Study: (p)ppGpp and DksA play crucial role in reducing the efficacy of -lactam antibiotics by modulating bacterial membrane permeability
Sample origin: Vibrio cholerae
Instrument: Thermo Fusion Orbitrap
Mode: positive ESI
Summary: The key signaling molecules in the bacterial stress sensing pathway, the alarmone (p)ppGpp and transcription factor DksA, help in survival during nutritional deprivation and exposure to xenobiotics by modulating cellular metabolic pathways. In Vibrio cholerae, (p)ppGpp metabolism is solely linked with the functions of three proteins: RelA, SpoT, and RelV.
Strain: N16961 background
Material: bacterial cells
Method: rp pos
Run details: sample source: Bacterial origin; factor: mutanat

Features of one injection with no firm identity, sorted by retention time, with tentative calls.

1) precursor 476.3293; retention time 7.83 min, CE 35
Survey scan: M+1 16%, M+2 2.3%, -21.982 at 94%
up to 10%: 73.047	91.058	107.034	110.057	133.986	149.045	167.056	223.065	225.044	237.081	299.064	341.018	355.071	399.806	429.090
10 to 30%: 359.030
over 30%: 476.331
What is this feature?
Reads as siloxane background ion.

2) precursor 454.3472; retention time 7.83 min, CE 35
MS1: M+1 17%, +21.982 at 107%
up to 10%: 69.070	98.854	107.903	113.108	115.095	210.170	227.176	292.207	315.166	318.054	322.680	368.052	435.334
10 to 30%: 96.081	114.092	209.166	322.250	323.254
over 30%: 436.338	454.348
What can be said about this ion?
The ion is C24H45N4O4+. What was isolated is the M+1 isotope of that ion.

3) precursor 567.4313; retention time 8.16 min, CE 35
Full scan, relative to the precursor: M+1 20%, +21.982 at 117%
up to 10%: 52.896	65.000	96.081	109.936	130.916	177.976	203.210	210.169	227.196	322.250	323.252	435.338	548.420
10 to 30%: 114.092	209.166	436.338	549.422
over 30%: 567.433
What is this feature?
Tentative composition C30H56N5O5+. What was isolated is the M+1 isotope of that ion.
